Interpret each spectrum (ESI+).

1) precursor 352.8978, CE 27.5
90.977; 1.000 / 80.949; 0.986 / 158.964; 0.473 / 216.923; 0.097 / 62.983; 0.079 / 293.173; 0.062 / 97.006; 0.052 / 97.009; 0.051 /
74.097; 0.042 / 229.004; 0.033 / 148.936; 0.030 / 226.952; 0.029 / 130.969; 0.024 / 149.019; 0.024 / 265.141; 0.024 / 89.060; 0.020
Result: Reads as inorganic or metal-containing ion. Estimated probability 0.80. RT = 28.8 min

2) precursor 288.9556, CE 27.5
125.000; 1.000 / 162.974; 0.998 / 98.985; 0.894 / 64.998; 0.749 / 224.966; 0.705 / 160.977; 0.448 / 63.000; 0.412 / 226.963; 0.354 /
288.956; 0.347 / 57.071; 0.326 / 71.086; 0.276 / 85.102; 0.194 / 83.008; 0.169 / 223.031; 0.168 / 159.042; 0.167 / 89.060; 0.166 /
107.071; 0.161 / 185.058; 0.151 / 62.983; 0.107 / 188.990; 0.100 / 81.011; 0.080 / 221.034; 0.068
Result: No confident formula. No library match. The spectrum may be mixed. RT = 28.8 min

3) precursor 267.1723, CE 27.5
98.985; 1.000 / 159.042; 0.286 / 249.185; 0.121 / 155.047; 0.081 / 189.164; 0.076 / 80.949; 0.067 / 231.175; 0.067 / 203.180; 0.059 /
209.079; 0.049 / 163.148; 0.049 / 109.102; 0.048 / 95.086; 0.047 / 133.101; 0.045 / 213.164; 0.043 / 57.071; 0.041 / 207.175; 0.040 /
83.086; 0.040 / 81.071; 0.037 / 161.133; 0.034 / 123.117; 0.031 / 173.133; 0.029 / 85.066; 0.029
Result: [M+H]+ of C12H27O4P; best candidate, uncertain: Tributyl phosphate, CCCCOP(=O)(OCCCC)OCCCC. Class: Organic phosphoric acids and derivatives. A better scan would help confirm this. Estimated probability 0.55. The spectrum may be mixed. RT = 28.8 min.
Chance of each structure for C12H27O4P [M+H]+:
  Tributyl phosphate, CCCCOP(=O)(OCCCC)OCCCC: 55%
  Triisobutyl phosphate, CC(C)COP(=O)(OCC(C)C)OCC(C)C: 5%
  not listed: 40%

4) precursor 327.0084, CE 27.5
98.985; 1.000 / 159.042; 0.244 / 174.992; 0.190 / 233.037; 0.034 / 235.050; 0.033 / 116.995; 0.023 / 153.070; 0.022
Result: Best ion formula, uncertain: C9H19Cl3O4P+. RT = 28.8 min

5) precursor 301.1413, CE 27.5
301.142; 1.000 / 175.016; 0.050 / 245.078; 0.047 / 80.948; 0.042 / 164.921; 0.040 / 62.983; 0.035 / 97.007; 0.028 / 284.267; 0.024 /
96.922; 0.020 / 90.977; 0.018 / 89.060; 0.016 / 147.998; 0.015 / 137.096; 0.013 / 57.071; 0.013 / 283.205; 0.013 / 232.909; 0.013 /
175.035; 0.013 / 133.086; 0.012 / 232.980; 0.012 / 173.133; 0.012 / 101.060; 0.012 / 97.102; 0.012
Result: Precursor loses C4H8 to 245.078. Best ion formula, uncertain: C16H22NaO4+. RT = 28.8 min

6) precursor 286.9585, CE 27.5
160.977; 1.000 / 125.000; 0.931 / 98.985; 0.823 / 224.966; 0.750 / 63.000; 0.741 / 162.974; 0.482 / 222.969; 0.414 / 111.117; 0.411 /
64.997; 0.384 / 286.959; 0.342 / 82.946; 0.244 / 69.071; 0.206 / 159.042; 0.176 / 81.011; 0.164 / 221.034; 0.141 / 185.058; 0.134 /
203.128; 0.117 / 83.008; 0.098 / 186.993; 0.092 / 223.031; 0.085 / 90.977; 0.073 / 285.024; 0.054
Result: C6H12Cl3O4P, seen as [M+H]+; assigned to Tris(2-chloroethyl) phosphate, O=P(OCCCl)(OCCCl)OCCCl. What was isolated is the M+2 isotope of that ion. Estimated probability 0.92. RT = 28.8 min

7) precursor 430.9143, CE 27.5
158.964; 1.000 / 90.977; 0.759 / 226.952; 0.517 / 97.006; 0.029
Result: Reads as salt cluster ion (C6H6O12Na7+). Estimated probability 0.84. RT = 28.8 min

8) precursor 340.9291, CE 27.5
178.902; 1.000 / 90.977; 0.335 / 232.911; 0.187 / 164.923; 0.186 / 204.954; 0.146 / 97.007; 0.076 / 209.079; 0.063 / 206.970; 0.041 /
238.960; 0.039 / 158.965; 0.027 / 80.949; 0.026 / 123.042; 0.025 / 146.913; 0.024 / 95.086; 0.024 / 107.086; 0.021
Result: Reads as inorganic or metal-containing ion. Estimated probability 0.80. RT = 28.8 min

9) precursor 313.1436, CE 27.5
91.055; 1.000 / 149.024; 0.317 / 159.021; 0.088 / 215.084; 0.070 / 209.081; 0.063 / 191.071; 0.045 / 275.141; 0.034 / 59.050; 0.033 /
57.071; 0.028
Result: Likely Benzyl butyl phthalate, CCCCOC(=O)c1ccccc1C(=O)OCc1ccccc1 or a close isomer (C19H20O4, [M+H]+). Class: Benzene and substituted derivatives. Estimated probability 0.83. RT = 28.9 min.
Chance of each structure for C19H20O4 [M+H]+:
  Benzyl butyl phthalate, CCCCOC(=O)c1ccccc1C(=O)OCc1ccccc1: 83%
  not listed: 17%

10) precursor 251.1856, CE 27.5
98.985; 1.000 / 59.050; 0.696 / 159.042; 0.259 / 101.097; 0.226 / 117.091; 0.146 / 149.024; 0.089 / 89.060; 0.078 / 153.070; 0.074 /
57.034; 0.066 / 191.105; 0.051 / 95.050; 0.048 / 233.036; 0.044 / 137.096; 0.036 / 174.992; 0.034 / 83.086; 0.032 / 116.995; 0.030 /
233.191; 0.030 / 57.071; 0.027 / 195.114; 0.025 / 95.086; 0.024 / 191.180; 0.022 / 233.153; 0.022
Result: Ion C12H27O5+, likely [M+H]+ of C12H26O5; structure open. The spectrum may be mixed. RT = 28.9 min

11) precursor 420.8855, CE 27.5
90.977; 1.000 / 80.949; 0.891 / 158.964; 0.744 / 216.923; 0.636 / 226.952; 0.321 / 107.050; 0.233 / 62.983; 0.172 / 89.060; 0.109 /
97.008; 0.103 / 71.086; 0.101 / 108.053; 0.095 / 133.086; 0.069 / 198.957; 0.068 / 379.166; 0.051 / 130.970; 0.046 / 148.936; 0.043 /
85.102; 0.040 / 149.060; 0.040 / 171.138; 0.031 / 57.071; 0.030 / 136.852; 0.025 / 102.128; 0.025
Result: Reads as inorganic or metal-containing ion. Estimated probability 0.80. RT = 28.9 min

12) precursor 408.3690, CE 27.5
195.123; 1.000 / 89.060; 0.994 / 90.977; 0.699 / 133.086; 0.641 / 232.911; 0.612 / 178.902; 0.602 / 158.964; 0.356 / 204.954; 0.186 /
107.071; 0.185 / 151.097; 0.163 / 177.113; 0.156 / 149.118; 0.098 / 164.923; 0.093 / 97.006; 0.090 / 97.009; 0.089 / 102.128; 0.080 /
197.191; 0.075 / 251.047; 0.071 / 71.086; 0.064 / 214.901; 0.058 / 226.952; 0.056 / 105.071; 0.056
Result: Best ion formula, uncertain: C22H50NO5+. Estimated probability 0.60. RT = 28.9 min.
Chance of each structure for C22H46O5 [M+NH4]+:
  2-[2-[2-(2-tetradecoxyethoxy)ethoxy]ethoxy]ethanol, CCCCCCCCCCCCCCOCCOCCOCCOCCO: 43%
  not listed: 57%

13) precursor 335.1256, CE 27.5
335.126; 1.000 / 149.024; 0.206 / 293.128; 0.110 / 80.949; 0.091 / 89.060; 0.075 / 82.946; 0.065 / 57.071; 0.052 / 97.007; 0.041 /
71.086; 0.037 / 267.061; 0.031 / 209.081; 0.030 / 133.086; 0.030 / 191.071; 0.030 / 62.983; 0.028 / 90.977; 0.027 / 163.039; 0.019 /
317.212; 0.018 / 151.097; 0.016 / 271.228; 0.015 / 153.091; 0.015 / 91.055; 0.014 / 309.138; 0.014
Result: Likely Benzyl butyl phthalate, CCCCOC(=O)c1ccccc1C(=O)OCc1ccccc1 or a close isomer (C19H20O4, [M+Na]+). Class: Benzene and substituted derivatives. Another ion of the same compound would help confirm this. Estimated probability 0.77. RT = 28.9 min

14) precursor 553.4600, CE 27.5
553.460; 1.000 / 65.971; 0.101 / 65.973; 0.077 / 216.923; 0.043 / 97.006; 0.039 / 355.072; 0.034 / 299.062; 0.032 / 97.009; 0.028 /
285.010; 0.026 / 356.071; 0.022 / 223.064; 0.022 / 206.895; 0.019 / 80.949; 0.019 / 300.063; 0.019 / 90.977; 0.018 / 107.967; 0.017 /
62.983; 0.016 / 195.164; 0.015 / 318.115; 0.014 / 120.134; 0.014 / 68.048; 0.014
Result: The ion is C35H62NaO3+. Another ion of the same compound would help confirm this. RT = 28.9 min

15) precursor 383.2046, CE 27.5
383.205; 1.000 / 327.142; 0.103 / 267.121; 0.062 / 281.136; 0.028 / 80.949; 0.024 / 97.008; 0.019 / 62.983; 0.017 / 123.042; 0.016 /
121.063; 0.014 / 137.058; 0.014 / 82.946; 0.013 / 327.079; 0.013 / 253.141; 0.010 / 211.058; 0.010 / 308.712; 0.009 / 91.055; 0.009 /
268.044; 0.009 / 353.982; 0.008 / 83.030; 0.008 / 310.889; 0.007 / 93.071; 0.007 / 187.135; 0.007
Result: Precursor loses C4H8 to 327.142. Likely Tributyl citrate, CCCCOC(=O)CC(O)(CC(=O)OCCCC)C(=O)OCCCC (C18H32O7, [M+Na]+). Class: Carboxylic acids and derivatives. Estimated probability 0.85. RT = 28.9 min.
Chance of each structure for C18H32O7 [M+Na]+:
  Tributyl citrate, CCCCOC(=O)CC(O)(CC(=O)OCCCC)C(=O)OCCCC: 85%
  tris(2-methylpropyl) 2-hydroxypropane-1,2,3-tricarboxylate, CC(C)COC(=O)CC(O)(CC(=O)OCC(C)C)C(=O)OCC(C)C: 5%
  not listed: 10%

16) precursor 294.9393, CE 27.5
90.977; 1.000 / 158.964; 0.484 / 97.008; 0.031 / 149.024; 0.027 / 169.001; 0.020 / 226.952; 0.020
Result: Reads as inorganic or metal-containing ion. Estimated probability 0.80. RT = 28.9 min

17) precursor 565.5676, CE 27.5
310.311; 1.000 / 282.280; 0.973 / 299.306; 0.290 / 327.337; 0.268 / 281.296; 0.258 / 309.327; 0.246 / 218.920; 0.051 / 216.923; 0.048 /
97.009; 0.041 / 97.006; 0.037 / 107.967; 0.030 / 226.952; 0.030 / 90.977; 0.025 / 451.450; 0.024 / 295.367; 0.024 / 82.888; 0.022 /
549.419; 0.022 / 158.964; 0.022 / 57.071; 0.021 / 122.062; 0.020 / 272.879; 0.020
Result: Likely N-[2-(hexadecanoylamino)ethyl]octadecanamide, CCCCCCCCCCCCCCCCCC(=O)NCCNC(=O)CCCCCCCCCCCCCCC or a close isomer (C36H72N2O2, [M+H]+). Class: Fatty Acyls. Estimated probability 0.72. RT = 28.9 min.
Chance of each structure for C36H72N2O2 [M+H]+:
  N-[2-(hexadecanoylamino)ethyl]octadecanamide, CCCCCCCCCCCCCCCCCC(=O)NCCNC(=O)CCCCCCCCCCCCCCC: 72%
  not listed: 28%

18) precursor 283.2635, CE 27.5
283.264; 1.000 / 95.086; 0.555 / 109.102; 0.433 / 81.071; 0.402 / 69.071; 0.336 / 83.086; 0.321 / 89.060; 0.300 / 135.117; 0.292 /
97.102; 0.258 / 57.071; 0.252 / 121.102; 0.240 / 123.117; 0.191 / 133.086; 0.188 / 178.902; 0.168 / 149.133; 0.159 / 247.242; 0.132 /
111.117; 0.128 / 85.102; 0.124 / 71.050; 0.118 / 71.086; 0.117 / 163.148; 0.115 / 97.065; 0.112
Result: Precursor loses 2 H2O to 247.242. Ion C18H35O2+, likely [M+H]+ of C18H34O2; structure open. Estimated probability 0.80. RT = 28.9 min

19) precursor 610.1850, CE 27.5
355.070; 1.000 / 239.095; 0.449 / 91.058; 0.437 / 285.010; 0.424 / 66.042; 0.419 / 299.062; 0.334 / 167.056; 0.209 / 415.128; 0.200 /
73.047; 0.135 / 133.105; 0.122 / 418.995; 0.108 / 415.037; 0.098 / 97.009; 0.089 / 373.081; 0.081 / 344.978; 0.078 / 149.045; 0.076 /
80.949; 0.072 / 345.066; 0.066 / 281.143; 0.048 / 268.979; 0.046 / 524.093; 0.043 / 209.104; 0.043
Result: Reads as siloxane background ion. Estimated probability 0.95. RT = 28.9 min

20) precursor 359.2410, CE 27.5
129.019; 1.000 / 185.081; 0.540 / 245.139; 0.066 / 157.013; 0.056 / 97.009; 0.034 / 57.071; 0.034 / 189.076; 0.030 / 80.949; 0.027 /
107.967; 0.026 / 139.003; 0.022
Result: Best ion formula, uncertain: C17H36NaO6+. Another ion of the same compound would help confirm this. RT = 28.9 min

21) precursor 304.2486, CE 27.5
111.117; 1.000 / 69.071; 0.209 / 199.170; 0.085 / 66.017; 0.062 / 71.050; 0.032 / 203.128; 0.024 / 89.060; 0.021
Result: Likely 2,2,4-Trimethyl-1,3-pentadienol diisobutyrate, CC(C)C(=O)OCC(C)(C)C(OC(=O)C(C)C)C(C)C (C16H30O4, [M+NH4]+). Class: Carboxylic acids and derivatives. Estimated probability 0.88. RT = 28.9 min.
Chance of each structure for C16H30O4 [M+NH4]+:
  2,2,4-Trimethyl-1,3-pentadienol diisobutyrate, CC(C)C(=O)OCC(C)(C)C(OC(=O)C(C)C)C(C)C: 88%
  (3-butanoyloxy-2,2,4-trimethylpentyl) butanoate, CCCC(=O)OCC(C)(C)C(OC(=O)CCC)C(C)C: 4%
  not listed: 8%

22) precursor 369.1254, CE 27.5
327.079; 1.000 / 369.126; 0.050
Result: Precursor loses C3H6 to 327.079. [M+H]+ of C21H21O4P; best candidate, uncertain: 2-Isopropylphenyl diphenyl phosphate, CC(C)c1ccccc1OP(=O)(Oc1ccccc1)Oc1ccccc1. Class: Organic phosphoric acids and derivatives. Estimated probability 0.57. RT = 28.9 min.
Chance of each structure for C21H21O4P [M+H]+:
  2-Isopropylphenyl diphenyl phosphate, CC(C)c1ccccc1OP(=O)(Oc1ccccc1)Oc1ccccc1: 57%
  diphenyl (4-propan-2-ylphenyl) phosphate, CC(C)c1ccc(OP(=O)(Oc2ccccc2)Oc2ccccc2)cc1: 16%
  not listed: 27%

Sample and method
Sample origin: Homo sapiens
Instrument: Thermo Q Exactive Orbitrap
Sample metadata: strain: TERT-hWA; extract: ACN phase; time: day 6; material: Adipocyte spheroids; method: ACN phase; reversed phase C18; positive mode; treatment: adipogenic differentiation cocktail
Study: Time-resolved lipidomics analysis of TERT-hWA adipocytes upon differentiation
